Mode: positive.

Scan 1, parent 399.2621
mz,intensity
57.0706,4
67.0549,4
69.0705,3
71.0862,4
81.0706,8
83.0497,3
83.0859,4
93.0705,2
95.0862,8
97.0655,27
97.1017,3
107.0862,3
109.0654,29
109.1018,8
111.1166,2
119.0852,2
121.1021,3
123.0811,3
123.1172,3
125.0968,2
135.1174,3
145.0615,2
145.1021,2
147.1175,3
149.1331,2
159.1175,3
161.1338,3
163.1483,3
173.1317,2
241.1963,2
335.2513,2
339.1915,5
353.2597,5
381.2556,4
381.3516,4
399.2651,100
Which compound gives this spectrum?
Small ions: 163.1483 C12H19+, 161.1338 C12H17+, 159.1175 C12H15+, 149.1331 C11H17+, 147.1175 C11H15+, 145.1021 C11H13+, 145.0615 C5H9N2O3+, 135.1174 C10H15+, 125.0968 C8H13O+, 123.1172 C9H15+, 123.0811 C8H11O+, 121.1021 C9H13+, 109.1018 C8H13+, 109.0654 C7H9O+, 107.0862 C8H11+, 97.1017 C7H13+, 97.0655 C6H9O+, 95.0862 C7H11+, 93.0705 C7H9+, 83.0859 C6H11+, 83.0497 C5H7O+, 81.0706 C6H9+, 71.0862 C5H11+, 69.0705 C5H9+, 67.0549 C5H7+, 57.0706 C4H9+. RT = 812 s

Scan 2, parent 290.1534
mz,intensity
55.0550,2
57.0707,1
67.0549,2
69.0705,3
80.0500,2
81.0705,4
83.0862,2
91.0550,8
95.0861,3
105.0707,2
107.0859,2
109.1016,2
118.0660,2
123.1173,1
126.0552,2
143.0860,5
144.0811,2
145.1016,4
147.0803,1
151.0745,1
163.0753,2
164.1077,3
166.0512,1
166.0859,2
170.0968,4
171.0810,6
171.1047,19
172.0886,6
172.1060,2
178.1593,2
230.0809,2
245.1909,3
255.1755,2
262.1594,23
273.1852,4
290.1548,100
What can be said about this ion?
Mass differences fit CO to 262.1594. Formula candidates: C20H20NO+ (score 0.89, explains 85%). If right, neutral C20H19NO, [M+H]+. Assuming C20H20NO+: peaks explained: 262.1594 C19H20N+, 171.0810 C12H11O+, 170.0968 C12H12N+, 164.1077 C10H14NO+, 147.0803 C10H11O+, 145.1016 C11H13+, 144.0811 C10H10N+, 143.0860 C11H11+, 118.0660 C8H8N+, 109.1016 C8H13+, 107.0859 C8H11+, 105.0707 C8H9+, 95.0861 C7H11+, 91.0550 C7H7+, 83.0862 C6H11+, 81.0705 C6H9+, 80.0500 C5H6N+, 69.0705 C5H9+, 67.0549 C5H7+, 57.0707 C4H9+, 55.0550 C4H7+. RT = 813 s

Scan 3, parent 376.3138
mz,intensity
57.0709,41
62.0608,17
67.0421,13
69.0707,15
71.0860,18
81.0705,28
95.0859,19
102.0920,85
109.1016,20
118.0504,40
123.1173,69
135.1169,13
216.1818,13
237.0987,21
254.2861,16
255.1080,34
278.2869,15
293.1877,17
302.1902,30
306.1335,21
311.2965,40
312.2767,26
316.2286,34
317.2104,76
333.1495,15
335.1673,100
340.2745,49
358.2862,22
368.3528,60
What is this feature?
Small ions: 135.1169 C10H15+, 123.1173 C9H15+, 118.0504 C4H8NO3+, 109.1016 C8H13+, 102.0920 C5H12NO+, 95.0859 C7H11+, 81.0705 C6H9+, 71.0860 C5H11+, 69.0707 C5H9+, 62.0608 C2H8NO+. RT = 809 s

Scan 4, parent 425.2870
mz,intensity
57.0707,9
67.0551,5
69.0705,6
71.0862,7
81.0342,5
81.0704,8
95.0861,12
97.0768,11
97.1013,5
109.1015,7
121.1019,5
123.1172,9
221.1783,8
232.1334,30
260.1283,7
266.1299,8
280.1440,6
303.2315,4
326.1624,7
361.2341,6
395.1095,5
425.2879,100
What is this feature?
Tentative composition C22H42NaO6+. Another ion of the same compound would help confirm this. RT = 806 s

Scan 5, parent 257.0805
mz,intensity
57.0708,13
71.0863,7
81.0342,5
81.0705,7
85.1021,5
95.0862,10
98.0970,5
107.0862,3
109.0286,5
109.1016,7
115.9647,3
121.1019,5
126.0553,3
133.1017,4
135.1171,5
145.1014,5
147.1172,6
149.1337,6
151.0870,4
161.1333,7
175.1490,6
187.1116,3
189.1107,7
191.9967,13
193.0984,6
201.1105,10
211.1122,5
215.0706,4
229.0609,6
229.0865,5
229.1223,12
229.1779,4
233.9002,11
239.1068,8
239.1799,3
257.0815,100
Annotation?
Mass differences fit CO to 229.0865, C2H2O to 215.0706. Small ions: 151.0870 C8H11N2O+, 145.1014 C11H13+, 133.1017 C10H13+, 126.0553 C6H8NO2+, 121.1019 C9H13+, 109.0286 C6H5O2+, 107.0862 C8H11+, 98.0970 C6H12N+, 95.0862 C7H11+, 85.1021 C6H13+, 81.0705 C6H9+, 81.0342 C5H5O+, 71.0863 C5H11+. RT = 810 s

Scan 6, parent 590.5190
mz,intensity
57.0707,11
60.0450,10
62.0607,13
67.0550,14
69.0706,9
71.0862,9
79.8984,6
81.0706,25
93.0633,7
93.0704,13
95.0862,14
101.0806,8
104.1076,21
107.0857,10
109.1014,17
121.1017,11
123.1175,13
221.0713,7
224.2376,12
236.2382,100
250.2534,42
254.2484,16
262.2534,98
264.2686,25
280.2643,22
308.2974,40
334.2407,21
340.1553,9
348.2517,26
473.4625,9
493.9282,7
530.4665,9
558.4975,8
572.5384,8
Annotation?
Small ions: 123.1175 C9H15+, 121.1017 C9H13+, 109.1014 C8H13+, 107.0857 C8H11+, 104.1076 C5H14NO+, 95.0862 C7H11+, 93.0704 C7H9+, 81.0706 C6H9+, 71.0862 C5H11+, 69.0706 C5H9+, 67.0550 C5H7+, 62.0607 C2H8NO+, 60.0450 C2H6NO+, 57.0707 C4H9+. RT = 811 s

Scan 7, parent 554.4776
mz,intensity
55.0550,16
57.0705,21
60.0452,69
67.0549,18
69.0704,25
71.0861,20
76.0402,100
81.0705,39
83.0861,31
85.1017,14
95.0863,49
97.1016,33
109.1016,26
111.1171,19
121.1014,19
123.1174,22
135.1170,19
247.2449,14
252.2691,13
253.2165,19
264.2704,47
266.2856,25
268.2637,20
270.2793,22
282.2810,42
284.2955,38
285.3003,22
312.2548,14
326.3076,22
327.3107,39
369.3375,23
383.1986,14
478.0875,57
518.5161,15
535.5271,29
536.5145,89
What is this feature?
Tentative composition C33H64NO5+. The call may need more than this one scan. (p = 0.75). RT = 807 s.
Ranked candidates for C33H63NO5 [M+H]+: Topostin B-553, CCCCCCCCCCCCCC(CC(=O)NCC(=O)O)OC(=O)CCCCCCCCCCCC(C)C, p=0.07; CC(C)CCCCCCCCCCCC(=O)OC(CCCCCCCCCCC(C)C)CC(=O)NCC(=O)O, p=0.06; NAGly 15:0/16:0, CCCCCCCCCCCCCCC(=O)OC(CCCCCCCC)CCCCCCC(=O)NCC(=O)O, p=0.03; something else, p=0.84
Peaks: 55.0550 C4H7+; 57.0705 C4H9+; 60.0452 C2H6NO+; 67.0549 C5H7+; 69.0704 C5H9+; 71.0861 C5H11+; 76.0402 C2H6NO2+; 81.0705 C6H9+; 83.0861 C6H11+; 85.1017 C6H13+; 95.0863 C7H11+; 97.1016 C7H13+; 109.1016 C8H13+; 111.1171 C8H15+; 121.1014 C9H13+; 123.1174 C9H15+; 135.1170 C10H15+; 252.2691 C17H34N+; 253.2165 C16H29O2+; 264.2704 C18H34N+; 266.2856 C18H36N+; 268.2637 C17H34NO+; 270.2793 C17H36NO+; 282.2810 C18H36NO+; 284.2955 C18H38NO+; 312.2548 C18H34NO3+; 326.3076 C20H40NO2+; 369.3375 C23H45O3+

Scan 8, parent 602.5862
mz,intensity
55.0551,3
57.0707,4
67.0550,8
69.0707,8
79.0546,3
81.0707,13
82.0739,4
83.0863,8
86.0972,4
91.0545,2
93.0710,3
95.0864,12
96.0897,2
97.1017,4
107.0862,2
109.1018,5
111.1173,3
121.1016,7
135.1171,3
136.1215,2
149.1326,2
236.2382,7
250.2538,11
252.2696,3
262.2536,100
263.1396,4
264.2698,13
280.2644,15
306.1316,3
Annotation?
A weak lead: Cer 40:2;O2, C40H77NO3, [M+H-H2O]+. (p = 0.60). RT = 811 s.
Peaks: 57.0707 C4H9+; 67.0550 C5H7+; 69.0707 C5H9+; 81.0707 C6H9+; 83.0863 C6H11+; 95.0864 C7H11+; 109.1018 C8H13+; 121.1016 C9H13+; 236.2382 C16H30N+; 250.2538 C17H32N+; 262.2536 C18H32N+; 264.2698 C18H34N+; 280.2644 C18H34NO+

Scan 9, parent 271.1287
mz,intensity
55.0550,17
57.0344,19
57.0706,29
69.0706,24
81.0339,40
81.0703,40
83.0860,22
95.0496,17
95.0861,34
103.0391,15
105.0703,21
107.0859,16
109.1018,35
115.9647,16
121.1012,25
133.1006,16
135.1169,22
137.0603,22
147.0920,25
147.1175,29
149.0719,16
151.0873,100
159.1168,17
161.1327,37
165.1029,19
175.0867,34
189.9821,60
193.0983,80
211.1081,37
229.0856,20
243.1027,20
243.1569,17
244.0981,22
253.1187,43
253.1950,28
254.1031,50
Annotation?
Tentative composition C12H19N2O5+. (p = 0.81). RT = 811 s.
Peaks: 55.0550 C4H7+; 57.0344 C3H5O+; 57.0706 C4H9+; 69.0706 C5H9+; 81.0339 C5H5O+; 81.0703 C6H9+; 83.0860 C6H11+; 95.0496 C6H7O+; 95.0861 C7H11+; 103.0391 C4H7O3+; 105.0703 C8H9+; 107.0859 C8H11+; 109.1018 C8H13+; 121.1012 C9H13+; 135.1169 C10H15+; 137.0603 C8H9O2+; 147.0920 C9H11N2+; 147.1175 C11H15+; 149.0719 C8H9N2O+; 151.0873 C8H11N2O+; 165.1029 C9H13N2O+; 175.0867 C10H11N2O+; 193.0983 C10H13N2O2+; 211.1081 C10H15N2O3+; 253.1187 C12H17N2O4+; 254.1031 C12H16NO5+

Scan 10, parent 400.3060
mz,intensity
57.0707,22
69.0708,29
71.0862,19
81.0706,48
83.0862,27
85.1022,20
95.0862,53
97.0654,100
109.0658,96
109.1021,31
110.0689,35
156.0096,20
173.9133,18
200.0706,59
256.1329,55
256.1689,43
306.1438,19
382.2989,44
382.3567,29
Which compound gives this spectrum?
Tentative composition C22H42NO5+. (p = 0.79). RT = 811 s.
Peaks: 57.0707 C4H9+; 69.0708 C5H9+; 71.0862 C5H11+; 81.0706 C6H9+; 83.0862 C6H11+; 85.1022 C6H13+; 95.0862 C7H11+; 97.0654 C6H9O+; 109.0658 C7H9O+; 109.1021 C8H13+

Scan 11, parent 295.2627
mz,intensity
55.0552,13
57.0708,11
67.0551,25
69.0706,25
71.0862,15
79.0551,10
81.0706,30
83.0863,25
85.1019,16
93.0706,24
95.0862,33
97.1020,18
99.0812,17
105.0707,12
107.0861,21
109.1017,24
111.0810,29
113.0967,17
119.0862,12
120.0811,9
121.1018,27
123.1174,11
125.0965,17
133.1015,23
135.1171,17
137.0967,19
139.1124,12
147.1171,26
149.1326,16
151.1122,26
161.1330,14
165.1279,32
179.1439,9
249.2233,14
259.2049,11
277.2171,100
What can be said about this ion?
Ion formula C19H35O2+; adduct and structure open. Class: Fatty Acyls. (p = 1.00). RT = 806 s.
Peaks: 55.0552 C4H7+; 57.0708 C4H9+; 67.0551 C5H7+; 69.0706 C5H9+; 71.0862 C5H11+; 79.0551 C6H7+; 81.0706 C6H9+; 83.0863 C6H11+; 85.1019 C6H13+; 93.0706 C7H9+; 95.0862 C7H11+; 97.1020 C7H13+; 99.0812 C6H11O+; 105.0707 C8H9+; 107.0861 C8H11+; 109.1017 C8H13+; 111.0810 C7H11O+; 113.0967 C7H13O+; 119.0862 C9H11+; 121.1018 C9H13+; 123.1174 C9H15+; 125.0965 C8H13O+; 133.1015 C10H13+; 135.1171 C10H15+; 137.0967 C9H13O+; 139.1124 C9H15O+; 147.1171 C11H15+; 149.1326 C11H17+; 151.1122 C10H15O+; 161.1330 C12H17+; 165.1279 C11H17O+; 179.1439 C12H19O+; 249.2233 C17H29O+

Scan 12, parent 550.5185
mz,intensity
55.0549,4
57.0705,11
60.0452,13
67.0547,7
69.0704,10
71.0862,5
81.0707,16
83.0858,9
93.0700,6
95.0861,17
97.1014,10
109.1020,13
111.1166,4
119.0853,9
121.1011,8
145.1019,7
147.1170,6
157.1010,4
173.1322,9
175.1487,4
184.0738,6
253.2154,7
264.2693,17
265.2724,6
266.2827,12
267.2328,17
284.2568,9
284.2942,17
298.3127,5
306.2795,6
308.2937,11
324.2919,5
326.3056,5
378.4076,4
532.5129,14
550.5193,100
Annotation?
Small ions: 147.1170 C11H15+, 145.1019 C11H13+, 121.1011 C9H13+, 109.1020 C8H13+, 97.1014 C7H13+, 95.0861 C7H11+, 93.0700 C7H9+, 83.0858 C6H11+, 81.0707 C6H9+, 71.0862 C5H11+, 69.0704 C5H9+, 67.0547 C5H7+, 60.0452 C2H6NO+, 57.0705 C4H9+, 55.0549 C4H7+. RT = 815 s

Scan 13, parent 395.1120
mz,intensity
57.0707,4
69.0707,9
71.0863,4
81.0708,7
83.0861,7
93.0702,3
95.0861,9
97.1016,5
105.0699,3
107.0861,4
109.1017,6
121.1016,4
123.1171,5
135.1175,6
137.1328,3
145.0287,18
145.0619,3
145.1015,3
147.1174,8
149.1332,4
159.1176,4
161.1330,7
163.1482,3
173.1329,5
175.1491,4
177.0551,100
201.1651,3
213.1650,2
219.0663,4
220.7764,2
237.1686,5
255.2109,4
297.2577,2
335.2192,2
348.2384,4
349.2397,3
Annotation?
Tentative composition C22H19O7+. (p = 0.57). RT = 814 s.
Peaks: 57.0707 C4H9+; 69.0707 C5H9+; 81.0708 C6H9+; 83.0861 C6H11+; 95.0861 C7H11+; 145.0287 C9H5O2+; 177.0551 C10H9O3+

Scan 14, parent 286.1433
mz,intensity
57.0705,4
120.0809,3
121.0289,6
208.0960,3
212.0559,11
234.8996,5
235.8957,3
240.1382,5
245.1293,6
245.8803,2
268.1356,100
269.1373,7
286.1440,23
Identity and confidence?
Ion formula C17H20NO3+; adduct and structure open. RT = 813 s

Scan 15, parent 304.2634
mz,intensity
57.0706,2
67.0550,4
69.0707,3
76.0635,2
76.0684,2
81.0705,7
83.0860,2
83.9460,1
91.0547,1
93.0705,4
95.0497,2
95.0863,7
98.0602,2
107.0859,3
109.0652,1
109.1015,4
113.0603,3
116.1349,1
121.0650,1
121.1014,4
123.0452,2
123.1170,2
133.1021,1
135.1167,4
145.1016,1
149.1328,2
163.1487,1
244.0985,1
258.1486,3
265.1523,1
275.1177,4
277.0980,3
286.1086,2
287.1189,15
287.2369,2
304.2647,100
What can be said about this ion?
Ion formula C20H34NO+; adduct and structure open. (p = 0.98). RT = 811 s.
Peaks: 57.0706 C4H9+; 67.0550 C5H7+; 69.0707 C5H9+; 81.0705 C6H9+; 83.0860 C6H11+; 91.0547 C7H7+; 93.0705 C7H9+; 95.0497 C6H7O+; 95.0863 C7H11+; 98.0602 C5H8NO+; 107.0859 C8H11+; 109.0652 C7H9O+; 109.1015 C8H13+; 121.0650 C8H9O+; 121.1014 C9H13+; 123.1170 C9H15+; 133.1021 C10H13+; 135.1167 C10H15+; 145.1016 C11H13+; 149.1328 C11H17+; 163.1487 C12H19+; 304.2647 C20H34NO+ (precursor)

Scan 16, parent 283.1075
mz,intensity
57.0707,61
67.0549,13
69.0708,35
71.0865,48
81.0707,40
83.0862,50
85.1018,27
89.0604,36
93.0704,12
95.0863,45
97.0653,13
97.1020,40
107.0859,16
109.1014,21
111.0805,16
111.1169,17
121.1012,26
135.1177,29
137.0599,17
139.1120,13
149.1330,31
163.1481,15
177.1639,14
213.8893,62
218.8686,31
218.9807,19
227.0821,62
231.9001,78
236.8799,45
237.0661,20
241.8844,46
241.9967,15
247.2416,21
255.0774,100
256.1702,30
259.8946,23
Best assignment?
Tentative composition C16H15N2O3+. The call may need more than this one scan. RT = 808 s

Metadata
Source given for the study: cereal vinegar sediment (food)
Instrument: Q Exactive HF-X
Sample: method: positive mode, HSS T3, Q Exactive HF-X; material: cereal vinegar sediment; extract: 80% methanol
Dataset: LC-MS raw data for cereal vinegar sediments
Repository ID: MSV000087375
